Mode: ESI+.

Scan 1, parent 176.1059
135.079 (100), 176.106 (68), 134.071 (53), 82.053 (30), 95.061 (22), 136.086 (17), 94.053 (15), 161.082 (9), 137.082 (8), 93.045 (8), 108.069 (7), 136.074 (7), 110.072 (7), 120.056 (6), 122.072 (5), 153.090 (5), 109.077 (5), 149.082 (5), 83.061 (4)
Small ions: 137.082 C6H9N4+, 134.071 C7H8N3+, 122.072 C6H8N3+, 120.056 C6H6N3+, 110.072 C5H8N3+. Formula: undetermined. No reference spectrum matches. Retention time: 431 s.

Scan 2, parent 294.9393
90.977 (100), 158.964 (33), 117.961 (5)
Likely inorganic or metal-containing ion. Retention time: 431 s.

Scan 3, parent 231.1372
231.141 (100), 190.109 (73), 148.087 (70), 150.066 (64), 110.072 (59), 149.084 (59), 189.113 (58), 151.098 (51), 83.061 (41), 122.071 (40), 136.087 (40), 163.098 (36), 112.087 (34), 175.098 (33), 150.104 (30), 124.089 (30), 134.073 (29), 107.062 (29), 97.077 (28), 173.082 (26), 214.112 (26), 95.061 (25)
Neutral losses: NH3 to 214.112. Small ions: 151.098 C7H11N4+, 148.087 C8H10N3+, 136.087 C7H10N3+, 122.071 C6H8N3+, 112.087 C5H10N3+, 110.072 C5H8N3+, 97.077 C5H9N2+, 83.061 C4H7N2+. Often a marker: 110.072 (histidine immonium); isomers are possible. Formula: undetermined. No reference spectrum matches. Retention time: 435 s.

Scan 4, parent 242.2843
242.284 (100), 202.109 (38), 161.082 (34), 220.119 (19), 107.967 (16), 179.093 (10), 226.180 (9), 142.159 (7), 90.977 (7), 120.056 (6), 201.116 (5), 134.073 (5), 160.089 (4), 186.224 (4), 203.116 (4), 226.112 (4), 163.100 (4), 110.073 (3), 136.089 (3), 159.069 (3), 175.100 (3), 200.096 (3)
Best ion formula, uncertain: C16H36N+. Some main peaks are unassigned, so the spectrum may be mixed. Retention time: 437 s.

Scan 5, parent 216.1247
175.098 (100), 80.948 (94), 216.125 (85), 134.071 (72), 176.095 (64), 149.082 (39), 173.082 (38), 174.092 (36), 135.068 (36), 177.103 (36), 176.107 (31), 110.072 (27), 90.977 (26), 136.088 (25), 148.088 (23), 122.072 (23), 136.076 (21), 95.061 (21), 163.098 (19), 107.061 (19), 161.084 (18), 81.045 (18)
The ion is C11H14N5+. A better scan would help confirm this. Retention time: 442 s.

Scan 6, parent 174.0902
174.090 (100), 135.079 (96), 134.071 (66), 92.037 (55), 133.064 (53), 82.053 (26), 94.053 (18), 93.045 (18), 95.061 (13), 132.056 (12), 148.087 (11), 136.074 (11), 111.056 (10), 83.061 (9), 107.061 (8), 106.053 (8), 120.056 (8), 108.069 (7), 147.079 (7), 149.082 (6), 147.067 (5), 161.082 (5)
Small ions: 147.067 C7H7N4+, 134.071 C7H8N3+, 132.056 C7H6N3+, 120.056 C6H6N3+, 107.061 C6H7N2+. Formula: undetermined. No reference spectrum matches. Retention time: 443 s.

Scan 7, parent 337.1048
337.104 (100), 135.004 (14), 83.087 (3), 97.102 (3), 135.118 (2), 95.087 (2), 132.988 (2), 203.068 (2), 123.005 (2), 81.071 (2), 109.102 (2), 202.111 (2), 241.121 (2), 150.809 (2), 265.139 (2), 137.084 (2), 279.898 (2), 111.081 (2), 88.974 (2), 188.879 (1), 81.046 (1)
The ion is C18H18NaO5+. A better scan would help confirm this. Retention time: 447 s.

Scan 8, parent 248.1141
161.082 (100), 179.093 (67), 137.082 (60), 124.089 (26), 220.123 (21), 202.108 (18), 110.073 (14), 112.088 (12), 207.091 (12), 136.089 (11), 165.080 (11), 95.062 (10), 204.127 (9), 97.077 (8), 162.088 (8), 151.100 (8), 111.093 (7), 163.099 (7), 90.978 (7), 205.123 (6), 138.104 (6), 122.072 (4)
Neutral losses: CH2O2 to 202.108. Fragment formulas: 179.093 C8H11N4O+, 161.082 C8H9N4+. Best ion formula, uncertain: C11H14N5O2+. Retention time: 448 s.

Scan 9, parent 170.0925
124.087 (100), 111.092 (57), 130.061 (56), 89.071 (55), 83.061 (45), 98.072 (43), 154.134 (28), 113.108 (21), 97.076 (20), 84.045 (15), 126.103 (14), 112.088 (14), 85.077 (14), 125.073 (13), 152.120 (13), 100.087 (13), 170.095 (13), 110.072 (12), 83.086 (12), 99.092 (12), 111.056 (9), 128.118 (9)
Neutral losses: CO2 to 126.103, CH2O2 to 124.087, C2H4O2 to 110.072. Assigned ions: 124.087 C6H10N3+, 111.092 C6H11N2+. C7H12N3O2+; most likely C7H11N3O2 as [M+H]+. No structure assigned. Retention time: 451 s.

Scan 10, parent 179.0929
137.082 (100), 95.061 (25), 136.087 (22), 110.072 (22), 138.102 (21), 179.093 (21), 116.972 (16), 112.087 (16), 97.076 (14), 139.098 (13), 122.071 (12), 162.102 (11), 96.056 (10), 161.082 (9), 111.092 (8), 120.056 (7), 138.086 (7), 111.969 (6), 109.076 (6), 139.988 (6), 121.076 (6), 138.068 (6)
Neutral losses: C2H2O to 137.082, HNCO to 136.087. Fragments: 137.082 C6H9N4+, 136.087 C7H10N3+, 110.072 C5H8N3+, 95.061 C5H7N2+. C8H11N4O+; most likely C8H10N4O as [M+H]+. No structure assigned. Retention time: 452 s.

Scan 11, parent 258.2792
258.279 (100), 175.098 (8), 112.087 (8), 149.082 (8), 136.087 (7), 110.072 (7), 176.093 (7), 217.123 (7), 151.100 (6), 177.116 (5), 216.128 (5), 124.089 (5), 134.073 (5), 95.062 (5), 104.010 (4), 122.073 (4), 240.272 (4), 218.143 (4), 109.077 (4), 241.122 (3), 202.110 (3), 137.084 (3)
Best ion formula, uncertain: C16H36NO+. This spectrum alone may not be enough to confirm it. Retention time: 453 s.

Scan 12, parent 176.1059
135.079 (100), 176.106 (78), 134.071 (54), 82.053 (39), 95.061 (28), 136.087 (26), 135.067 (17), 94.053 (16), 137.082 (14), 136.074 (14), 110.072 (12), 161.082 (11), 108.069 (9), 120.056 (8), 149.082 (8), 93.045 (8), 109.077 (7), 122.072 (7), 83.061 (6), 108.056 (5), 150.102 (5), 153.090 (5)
Small ions: 149.082 C7H9N4+, 137.082 C6H9N4+, 136.087 C7H10N3+, 135.067 C6H7N4+, 134.071 C7H8N3+, 120.056 C6H6N3+, 110.072 C5H8N3+, 109.077 C6H9N2+. Formula: undetermined. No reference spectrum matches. Retention time: 455 s.

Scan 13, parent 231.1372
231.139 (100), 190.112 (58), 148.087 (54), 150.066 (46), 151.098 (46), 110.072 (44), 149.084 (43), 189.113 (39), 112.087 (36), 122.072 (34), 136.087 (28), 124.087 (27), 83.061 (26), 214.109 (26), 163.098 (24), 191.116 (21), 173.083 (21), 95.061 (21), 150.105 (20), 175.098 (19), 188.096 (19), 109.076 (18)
Small ions: 173.083 C9H9N4+, 151.098 C7H11N4+, 136.087 C7H10N3+, 124.087 C6H10N3+, 122.072 C6H8N3+, 112.087 C5H10N3+, 110.072 C5H8N3+, 83.061 C4H7N2+. Often a marker: 110.072 (histidine immonium); isomers are possible. Formula: undetermined. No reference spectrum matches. Retention time: 456 s.

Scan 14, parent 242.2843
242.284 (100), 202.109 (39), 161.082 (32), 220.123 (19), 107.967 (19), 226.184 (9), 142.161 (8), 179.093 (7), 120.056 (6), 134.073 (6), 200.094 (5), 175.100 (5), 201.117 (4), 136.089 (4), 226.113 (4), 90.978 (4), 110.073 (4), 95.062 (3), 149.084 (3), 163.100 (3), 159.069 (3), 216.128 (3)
Best ion formula, uncertain: C16H36N+. Some main peaks are unassigned, so the spectrum may be mixed. Retention time: 458 s.

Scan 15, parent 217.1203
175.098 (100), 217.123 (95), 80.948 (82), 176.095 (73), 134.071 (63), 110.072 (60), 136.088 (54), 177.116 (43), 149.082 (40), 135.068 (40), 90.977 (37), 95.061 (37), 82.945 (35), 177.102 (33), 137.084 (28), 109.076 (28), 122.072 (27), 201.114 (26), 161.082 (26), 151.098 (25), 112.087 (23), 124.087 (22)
Small ions: 134.071 C7H8N3+, 122.072 C6H8N3+, 112.087 C5H10N3+, 110.072 C5H8N3+, 109.076 C6H9N2+, 95.061 C5H7N2+. Often a marker: 110.072 (histidine immonium); isomers are possible. Formula: undetermined. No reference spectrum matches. Retention time: 459 s.

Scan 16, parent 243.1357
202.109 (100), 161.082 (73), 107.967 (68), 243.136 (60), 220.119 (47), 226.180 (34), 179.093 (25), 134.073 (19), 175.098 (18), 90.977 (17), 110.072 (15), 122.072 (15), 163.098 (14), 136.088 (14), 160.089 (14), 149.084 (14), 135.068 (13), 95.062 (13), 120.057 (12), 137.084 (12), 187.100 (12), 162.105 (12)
The ion is C12H15N6+. This ion alone may not settle the call. Retention time: 461 s.

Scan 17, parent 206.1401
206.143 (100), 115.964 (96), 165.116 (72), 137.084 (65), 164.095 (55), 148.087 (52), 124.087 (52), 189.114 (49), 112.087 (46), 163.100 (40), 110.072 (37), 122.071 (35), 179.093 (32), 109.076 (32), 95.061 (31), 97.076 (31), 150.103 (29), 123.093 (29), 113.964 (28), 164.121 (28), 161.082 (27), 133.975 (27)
Neutral losses: NH3 to 189.114, C2H7N to 161.082. Small ions: 148.087 C8H10N3+, 124.087 C6H10N3+, 122.071 C6H8N3+, 112.087 C5H10N3+, 110.072 C5H8N3+, 109.076 C6H9N2+, 97.076 C5H9N2+, 95.061 C5H7N2+. Often a marker: 110.072 (histidine immonium); isomers are possible. Formula: undetermined. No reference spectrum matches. Retention time: 462 s.

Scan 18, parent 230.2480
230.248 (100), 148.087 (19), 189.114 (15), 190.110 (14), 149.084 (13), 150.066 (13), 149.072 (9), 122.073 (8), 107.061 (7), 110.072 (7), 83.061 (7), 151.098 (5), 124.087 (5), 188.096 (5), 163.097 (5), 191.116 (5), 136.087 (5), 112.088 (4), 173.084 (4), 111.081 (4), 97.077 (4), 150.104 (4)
Best ion formula, uncertain: C14H32NO+. A better scan would help confirm this. Retention time: 463 s.

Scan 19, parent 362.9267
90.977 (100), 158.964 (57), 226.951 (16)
Reads as salt cluster ion (C5H5O10Na6+). Retention time: 464 s.

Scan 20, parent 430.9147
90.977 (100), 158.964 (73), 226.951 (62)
Reads as salt cluster ion (C6H6O12Na7+). Retention time: 465 s.

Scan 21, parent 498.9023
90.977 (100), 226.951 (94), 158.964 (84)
Reads as salt cluster ion (C7H3O10F6Na6+). Retention time: 465 s.

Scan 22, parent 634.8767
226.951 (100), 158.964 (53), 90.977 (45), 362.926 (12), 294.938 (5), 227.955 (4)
Likely inorganic or metal-containing ion. Retention time: 465 s.

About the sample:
Listed for the study as a whole: Homo sapiens, environmental samples
Mass spectrometer: Orbitrap (Q-Exactive)
Preparation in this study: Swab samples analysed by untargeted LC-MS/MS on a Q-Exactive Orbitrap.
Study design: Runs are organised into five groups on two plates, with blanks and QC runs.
Sample: material: swab
